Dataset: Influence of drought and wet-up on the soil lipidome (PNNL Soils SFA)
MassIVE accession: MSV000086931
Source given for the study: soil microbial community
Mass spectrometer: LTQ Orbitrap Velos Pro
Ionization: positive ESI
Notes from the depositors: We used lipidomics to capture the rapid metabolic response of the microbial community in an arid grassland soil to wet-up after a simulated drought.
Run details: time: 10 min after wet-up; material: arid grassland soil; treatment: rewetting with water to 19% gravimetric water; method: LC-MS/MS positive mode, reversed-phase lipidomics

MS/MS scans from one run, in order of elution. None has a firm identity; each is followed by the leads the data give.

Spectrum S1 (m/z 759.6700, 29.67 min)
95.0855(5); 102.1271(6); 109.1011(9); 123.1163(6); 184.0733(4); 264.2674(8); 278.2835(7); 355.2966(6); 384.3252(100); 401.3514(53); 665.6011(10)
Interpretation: Fragments with one fitting formula: 123.1163 C9H15+, 109.1011 C8H13+, 102.1271 C6H16N+, 95.0855 C7H11+.

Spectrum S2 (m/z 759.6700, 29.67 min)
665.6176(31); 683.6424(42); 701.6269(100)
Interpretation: Candidate ion formulas, none certain: C44H92N2O5P+ (score 0.10, explains 88%).

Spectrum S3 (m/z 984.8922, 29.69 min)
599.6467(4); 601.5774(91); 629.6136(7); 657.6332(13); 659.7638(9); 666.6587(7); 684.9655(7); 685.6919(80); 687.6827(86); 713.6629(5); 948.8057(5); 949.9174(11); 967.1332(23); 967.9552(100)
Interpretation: Best ion formula, uncertain: C63H118NO6+.

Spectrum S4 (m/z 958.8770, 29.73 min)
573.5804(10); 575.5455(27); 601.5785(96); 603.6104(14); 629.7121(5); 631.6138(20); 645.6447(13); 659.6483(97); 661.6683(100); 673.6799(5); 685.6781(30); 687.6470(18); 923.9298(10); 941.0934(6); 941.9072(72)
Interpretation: Best ion formula, uncertain: C61H116NO6+.

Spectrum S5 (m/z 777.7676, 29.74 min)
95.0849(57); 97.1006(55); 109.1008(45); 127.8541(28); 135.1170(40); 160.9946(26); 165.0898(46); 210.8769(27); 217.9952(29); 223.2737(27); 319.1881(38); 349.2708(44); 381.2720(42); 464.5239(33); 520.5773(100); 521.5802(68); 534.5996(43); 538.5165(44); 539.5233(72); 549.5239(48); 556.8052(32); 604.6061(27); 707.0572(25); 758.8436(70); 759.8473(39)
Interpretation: Best ion formula, uncertain: C51H101O4+. This scan alone may not settle the call.

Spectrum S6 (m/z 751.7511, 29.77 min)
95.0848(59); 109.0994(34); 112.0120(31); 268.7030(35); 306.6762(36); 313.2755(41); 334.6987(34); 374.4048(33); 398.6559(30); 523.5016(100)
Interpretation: Best ion formula, uncertain: C49H99O4+.

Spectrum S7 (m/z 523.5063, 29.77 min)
95.0849(27) "C7H11+"; 97.1004(14) "C7H13+"; 99.1162(7) "C7H15+"; 109.1007(22) "C8H13+"; 111.1164(9) "C8H15+"; 119.9973(3); 123.1166(7) "C9H15+"; 125.1325(4) "C9H17+"; 130.0063(3); 137.1324(9) "C10H17+"; 176.9995(3); 218.2386(3); 232.2593(3); 234.1291(3); 239.2361(13) "C16H31O+"; 246.9827(3); 257.2498(4); 297.2778(12) "C19H37O2+"; 523.5085(100) "C34H67O3+ precursor"
Interpretation: Best ion formula, uncertain: C34H67O3+. This scan alone may not settle the call.

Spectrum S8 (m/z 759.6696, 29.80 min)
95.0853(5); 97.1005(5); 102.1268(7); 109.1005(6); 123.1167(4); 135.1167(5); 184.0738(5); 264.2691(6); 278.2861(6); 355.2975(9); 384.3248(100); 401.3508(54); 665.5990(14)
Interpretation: Candidate ion formulas, none certain: C44H92N2O5P+ (score 0.13, explains 68%); C51H87N2O2+ (score 0.09, explains 65%). Fragments with one fitting formula: 135.1167 C10H15+, 109.1005 C8H13+, 102.1268 C6H16N+, 97.1005 C7H13+.

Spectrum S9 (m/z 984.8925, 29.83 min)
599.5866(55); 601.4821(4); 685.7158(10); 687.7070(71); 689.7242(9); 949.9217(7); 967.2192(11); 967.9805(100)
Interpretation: Composition C63H118NO6+; not identified further.

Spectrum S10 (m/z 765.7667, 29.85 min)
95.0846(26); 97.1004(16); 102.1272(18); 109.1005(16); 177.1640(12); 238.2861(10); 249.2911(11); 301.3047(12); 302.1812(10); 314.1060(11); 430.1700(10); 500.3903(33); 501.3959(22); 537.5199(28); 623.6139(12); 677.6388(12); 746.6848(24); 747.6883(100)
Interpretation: Best ion formula, uncertain: C50H101O4+. This scan alone may not settle the call.

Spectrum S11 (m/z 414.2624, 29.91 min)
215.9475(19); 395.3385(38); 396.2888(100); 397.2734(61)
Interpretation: Composition C25H36NO4+; not identified further. This scan alone may not settle the call. Some main peaks are unassigned, so the spectrum may be mixed.

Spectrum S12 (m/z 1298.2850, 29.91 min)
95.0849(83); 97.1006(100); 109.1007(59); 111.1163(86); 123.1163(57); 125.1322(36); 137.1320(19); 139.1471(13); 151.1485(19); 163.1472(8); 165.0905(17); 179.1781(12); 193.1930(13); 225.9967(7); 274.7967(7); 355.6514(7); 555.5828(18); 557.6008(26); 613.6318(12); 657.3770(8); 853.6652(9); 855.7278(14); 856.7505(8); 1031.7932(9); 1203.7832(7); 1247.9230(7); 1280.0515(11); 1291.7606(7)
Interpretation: Fragments with one fitting formula: 163.1472 C12H19+, 139.1471 C10H19+, 137.1320 C10H17+, 125.1322 C9H17+, 123.1163 C9H15+, 111.1163 C8H15+, 109.1007 C8H13+, 97.1006 C7H13+, 95.0849 C7H11+.

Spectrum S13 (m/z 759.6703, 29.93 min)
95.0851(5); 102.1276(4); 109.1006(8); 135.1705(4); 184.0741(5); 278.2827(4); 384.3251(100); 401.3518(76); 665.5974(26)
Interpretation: Fragments with one fitting formula: 109.1006 C8H13+, 95.0851 C7H11+.

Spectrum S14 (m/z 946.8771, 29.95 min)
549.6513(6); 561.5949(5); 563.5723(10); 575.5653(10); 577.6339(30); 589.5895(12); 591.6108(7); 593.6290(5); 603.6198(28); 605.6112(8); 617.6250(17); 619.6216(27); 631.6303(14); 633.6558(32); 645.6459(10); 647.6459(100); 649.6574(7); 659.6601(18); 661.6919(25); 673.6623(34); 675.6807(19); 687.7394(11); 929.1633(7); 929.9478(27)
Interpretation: Best ion formula, uncertain: C60H116NO6+.

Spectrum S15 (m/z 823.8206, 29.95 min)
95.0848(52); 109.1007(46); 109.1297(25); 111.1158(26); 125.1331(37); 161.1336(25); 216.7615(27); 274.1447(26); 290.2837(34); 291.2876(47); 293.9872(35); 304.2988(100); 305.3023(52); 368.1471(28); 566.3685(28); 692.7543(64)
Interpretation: Best ion formula, uncertain: C52H107N2O4+. This scan alone may not settle the call.

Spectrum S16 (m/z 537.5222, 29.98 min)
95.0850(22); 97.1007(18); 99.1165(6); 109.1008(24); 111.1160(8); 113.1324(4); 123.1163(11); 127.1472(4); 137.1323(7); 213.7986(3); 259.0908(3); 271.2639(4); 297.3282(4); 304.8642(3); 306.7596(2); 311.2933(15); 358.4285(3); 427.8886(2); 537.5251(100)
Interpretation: Candidate ion formulas, none certain: C35H69O3+ (score 0.88, explains 70%). Top candidate: [M+H]+ of C35H68O3. If C35H69O3+: assigned ions: 311.2933 C20H39O2+, 137.1323 C10H17+, 127.1472 C9H19+, 123.1163 C9H15+, 113.1324 C8H17+, 111.1160 C8H15+, 109.1008 C8H13+, 99.1165 C7H15+, 97.1007 C7H13+, 95.0850 C7H11+.

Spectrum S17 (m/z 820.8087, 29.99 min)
125.0594(4) "C7H9O2+"; 165.0905(100) "C10H13O2+"; 166.0939(18); 724.6735(8); 802.7086(6)
Interpretation: Composition C53H106NO4+; not identified further. This scan alone may not settle the call.

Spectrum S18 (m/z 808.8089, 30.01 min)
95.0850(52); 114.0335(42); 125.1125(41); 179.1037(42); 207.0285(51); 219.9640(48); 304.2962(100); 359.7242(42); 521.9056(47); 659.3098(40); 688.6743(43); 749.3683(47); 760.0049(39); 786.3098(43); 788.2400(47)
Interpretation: Best ion formula, uncertain: C52H106NO4+. This scan alone may not settle the call.

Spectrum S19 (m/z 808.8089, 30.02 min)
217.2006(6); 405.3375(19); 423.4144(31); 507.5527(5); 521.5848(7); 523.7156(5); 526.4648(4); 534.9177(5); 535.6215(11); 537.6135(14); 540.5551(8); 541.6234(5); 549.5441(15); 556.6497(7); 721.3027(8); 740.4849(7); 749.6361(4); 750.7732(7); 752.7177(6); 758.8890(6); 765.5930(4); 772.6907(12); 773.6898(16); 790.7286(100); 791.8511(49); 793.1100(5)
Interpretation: Best ion formula, uncertain: C52H106NO4+. This scan alone may not settle the call.
